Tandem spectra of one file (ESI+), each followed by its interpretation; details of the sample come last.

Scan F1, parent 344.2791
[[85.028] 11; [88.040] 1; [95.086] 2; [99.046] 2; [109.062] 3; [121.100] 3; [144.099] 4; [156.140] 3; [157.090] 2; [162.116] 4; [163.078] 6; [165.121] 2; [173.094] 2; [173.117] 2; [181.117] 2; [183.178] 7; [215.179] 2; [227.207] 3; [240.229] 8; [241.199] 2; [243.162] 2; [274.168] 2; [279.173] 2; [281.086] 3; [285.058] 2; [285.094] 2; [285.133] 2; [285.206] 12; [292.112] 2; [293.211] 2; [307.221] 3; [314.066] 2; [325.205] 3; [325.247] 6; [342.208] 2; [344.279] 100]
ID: Neutral losses: C3H9N to 285.206. Fragments: 285.206 C16H29O4+, 121.100 C9H13+, 95.086 C7H11+, 85.028 C4H5O2+. Best ion formula, uncertain: C19H38NO4+. RT = 303 s

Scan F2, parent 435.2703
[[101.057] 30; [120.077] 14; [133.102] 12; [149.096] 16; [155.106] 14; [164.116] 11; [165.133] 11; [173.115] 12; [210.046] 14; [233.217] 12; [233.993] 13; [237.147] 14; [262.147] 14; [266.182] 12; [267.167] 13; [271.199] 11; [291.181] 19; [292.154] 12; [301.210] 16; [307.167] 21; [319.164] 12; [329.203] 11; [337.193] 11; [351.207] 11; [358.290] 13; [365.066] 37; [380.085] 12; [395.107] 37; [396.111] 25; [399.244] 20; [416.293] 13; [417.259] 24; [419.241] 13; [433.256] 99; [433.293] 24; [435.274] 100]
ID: Neutral losses: H2O to 417.259. Low-mass fragments fit 133.102 C10H13+. RT = 300 s

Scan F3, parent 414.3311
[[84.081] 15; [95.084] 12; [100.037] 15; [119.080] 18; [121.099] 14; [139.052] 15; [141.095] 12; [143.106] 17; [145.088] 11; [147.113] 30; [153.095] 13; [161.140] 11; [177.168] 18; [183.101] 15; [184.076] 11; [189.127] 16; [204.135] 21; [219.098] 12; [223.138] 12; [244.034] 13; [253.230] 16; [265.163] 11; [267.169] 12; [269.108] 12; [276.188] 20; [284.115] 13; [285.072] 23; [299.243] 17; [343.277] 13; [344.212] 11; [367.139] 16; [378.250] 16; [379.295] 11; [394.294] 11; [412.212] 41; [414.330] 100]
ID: Neutral losses: H2O + NH3 to 379.295. Low-mass fragments fit 161.140 C6H17N4O+, 84.081 C5H10N+. Commonly read as 84.081 (lysine or pipecolate immonium), though other structures fit. RT = 300 s

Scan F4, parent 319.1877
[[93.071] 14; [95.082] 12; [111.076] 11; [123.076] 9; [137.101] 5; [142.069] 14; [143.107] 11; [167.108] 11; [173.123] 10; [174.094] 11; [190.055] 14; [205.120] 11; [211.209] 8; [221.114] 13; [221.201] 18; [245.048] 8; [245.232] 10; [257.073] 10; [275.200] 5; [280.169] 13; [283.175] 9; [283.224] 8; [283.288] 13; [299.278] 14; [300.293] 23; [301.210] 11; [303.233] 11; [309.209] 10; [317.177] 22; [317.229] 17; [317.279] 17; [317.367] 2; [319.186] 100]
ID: Neutral losses: CO2 to 275.200. Low-mass fragments fit 143.107 C8H15O2+, 93.071 C7H9+. RT = 297 s

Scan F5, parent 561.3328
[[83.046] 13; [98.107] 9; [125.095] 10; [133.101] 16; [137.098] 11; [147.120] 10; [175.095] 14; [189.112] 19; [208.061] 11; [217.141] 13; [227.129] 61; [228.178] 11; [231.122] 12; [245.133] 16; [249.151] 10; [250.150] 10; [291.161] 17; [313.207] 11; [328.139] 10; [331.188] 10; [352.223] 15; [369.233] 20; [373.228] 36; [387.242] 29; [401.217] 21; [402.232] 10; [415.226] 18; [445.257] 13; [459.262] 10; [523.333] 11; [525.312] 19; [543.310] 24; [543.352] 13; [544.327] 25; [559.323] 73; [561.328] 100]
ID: Neutral losses: 2 H2O to 525.312. Low-mass fragments fit 133.101 C10H13+. RT = 299 s

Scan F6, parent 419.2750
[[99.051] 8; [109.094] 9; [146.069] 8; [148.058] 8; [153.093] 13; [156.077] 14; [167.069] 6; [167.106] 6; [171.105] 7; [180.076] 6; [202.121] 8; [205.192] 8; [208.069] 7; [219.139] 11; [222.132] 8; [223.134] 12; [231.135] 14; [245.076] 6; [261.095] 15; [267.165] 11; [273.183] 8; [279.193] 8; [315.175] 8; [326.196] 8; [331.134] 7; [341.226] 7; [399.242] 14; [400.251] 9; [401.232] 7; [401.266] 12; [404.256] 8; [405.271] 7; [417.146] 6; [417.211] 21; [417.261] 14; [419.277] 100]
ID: Neutral losses: H2O to 401.266, C6H6 to 341.226. Best ion formula, uncertain: C25H39O5+. This scan alone may not settle the call. RT = 296 s

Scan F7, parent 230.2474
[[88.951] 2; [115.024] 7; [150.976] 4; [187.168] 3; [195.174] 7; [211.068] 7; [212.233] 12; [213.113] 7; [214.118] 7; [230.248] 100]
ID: Best ion formula, uncertain: C14H32NO+. RT = 303 s

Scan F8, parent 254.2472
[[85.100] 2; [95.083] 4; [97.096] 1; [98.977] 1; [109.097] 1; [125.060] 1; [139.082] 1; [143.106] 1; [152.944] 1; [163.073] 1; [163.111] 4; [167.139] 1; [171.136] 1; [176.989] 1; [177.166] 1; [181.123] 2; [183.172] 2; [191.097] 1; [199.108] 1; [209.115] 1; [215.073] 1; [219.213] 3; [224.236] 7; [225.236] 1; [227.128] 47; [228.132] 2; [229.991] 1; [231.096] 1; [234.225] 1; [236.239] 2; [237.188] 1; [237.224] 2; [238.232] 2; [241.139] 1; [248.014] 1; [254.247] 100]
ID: Neutral losses: CH2O to 224.236. Best ion formula, uncertain: C16H32NO+. RT = 297 s

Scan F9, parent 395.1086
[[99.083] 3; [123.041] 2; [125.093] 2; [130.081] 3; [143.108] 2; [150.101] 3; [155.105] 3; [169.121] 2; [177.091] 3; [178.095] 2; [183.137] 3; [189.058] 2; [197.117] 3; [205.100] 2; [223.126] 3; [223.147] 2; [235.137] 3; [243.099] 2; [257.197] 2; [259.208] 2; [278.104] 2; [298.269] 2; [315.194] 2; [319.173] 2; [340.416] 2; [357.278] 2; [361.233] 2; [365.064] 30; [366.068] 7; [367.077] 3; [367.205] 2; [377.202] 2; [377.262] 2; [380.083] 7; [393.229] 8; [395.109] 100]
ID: Fragments: 367.077 C18H16NaO7+, 365.064 C18H14NaO7+, 177.091 C11H13O2+. Likely formula C20H20O7 ([M+Na]+, ion C20H20NaO7+). (p = 0.73). RT = 300 s

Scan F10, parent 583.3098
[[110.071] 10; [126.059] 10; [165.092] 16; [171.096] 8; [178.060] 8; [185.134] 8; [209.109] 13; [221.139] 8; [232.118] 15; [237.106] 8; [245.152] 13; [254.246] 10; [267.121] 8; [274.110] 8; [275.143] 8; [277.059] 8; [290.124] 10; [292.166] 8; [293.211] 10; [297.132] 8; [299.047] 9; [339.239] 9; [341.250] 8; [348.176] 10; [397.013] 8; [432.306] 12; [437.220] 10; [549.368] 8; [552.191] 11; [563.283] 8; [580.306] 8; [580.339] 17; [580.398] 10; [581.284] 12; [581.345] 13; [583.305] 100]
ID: Best ion formula, uncertain: C28H48NaO11+. Another ion of the same compound would help confirm this. RT = 299 s

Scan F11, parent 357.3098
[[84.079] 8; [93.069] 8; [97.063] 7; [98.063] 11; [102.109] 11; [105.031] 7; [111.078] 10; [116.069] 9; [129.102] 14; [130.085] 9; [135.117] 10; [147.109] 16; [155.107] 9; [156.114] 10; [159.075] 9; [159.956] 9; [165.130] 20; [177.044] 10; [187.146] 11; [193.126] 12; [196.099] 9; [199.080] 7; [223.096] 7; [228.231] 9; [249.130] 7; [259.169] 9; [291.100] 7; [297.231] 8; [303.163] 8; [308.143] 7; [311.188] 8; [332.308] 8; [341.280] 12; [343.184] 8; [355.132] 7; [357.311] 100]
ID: Best ion formula, uncertain: C20H41N2O3+. This scan alone may not settle the call. RT = 304 s

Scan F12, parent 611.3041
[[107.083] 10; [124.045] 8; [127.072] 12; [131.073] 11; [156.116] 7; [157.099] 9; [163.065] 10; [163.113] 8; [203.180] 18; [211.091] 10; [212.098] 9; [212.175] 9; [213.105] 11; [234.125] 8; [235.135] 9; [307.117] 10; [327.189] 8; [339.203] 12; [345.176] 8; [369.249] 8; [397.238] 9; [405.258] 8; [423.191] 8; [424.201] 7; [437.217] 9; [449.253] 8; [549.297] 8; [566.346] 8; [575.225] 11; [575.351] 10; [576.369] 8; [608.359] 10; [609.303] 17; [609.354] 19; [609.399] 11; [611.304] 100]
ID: Neutral losses: C6H10O5 to 449.253. Composition C29H48NaO12+; not identified further. Another ion of the same compound would help confirm this. RT = 305 s

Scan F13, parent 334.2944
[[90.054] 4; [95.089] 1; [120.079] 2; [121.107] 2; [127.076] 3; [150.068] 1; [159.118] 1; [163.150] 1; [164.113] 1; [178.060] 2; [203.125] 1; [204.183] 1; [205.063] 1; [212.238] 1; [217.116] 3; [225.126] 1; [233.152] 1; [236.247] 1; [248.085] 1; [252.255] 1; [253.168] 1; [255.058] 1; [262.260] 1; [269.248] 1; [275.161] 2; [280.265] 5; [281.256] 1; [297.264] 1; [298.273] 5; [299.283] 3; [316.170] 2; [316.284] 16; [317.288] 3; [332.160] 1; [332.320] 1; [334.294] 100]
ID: Neutral losses: H2O to 316.284, 2 H2O to 298.273, 3 H2O to 280.265. Assigned ions: 316.284 C18H38NO3+, 298.273 C18H36NO2+, 280.265 C18H34NO+. Best ion formula, uncertain: C18H40NO4+. (p = 0.80). RT = 301 s

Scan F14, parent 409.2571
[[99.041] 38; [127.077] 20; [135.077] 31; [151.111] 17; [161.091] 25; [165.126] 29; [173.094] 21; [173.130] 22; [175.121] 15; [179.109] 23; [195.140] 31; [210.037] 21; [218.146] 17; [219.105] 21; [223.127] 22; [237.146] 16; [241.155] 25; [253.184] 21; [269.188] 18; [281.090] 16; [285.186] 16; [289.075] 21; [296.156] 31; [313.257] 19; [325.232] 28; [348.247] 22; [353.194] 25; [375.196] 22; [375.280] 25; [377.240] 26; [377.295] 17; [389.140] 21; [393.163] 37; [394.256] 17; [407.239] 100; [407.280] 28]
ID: Neutral losses: C4H8 to 353.194. Low-mass fragments fit 161.091 C6H13N2O3+. RT = 299 s

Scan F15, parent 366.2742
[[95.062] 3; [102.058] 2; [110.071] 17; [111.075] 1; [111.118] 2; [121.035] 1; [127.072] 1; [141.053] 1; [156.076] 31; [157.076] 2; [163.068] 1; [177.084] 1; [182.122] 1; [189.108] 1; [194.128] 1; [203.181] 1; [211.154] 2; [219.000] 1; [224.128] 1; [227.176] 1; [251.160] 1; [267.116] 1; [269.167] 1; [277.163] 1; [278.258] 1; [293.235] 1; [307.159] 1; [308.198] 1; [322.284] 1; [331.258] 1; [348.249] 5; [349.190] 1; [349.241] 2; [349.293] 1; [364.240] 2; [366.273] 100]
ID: [M+H]+ of C20H35N3O3; a weak lead is His-C14:0, CCCCCCCCCCCCCC(=O)NC(Cc1ncc[nH]1)C(=O)O or something close to it. Class: Carboxylic acids and derivatives. (p = 0.58). RT = 301 s.
Ranked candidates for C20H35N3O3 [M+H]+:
- His-C14:0, CCCCCCCCCCCCCC(=O)NC(Cc1ncc[nH]1)C(=O)O: 0.14
- C14:0 N-Acyl Histidine, CCCCCCCCCCCCCC(=O)NC(Cc1cnc[nH]1)C(=O)O: 0.09
- none of these: 0.77

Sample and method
Source: Homo sapiens
Acquired on: maXis
Study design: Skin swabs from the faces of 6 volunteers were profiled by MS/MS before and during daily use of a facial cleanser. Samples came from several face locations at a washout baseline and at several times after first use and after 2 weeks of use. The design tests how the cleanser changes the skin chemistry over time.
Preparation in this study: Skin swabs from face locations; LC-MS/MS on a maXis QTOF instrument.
Time: end of washout, week 4
Treatment: no cleanser (washout, water only)
Material: facial skin swab
Data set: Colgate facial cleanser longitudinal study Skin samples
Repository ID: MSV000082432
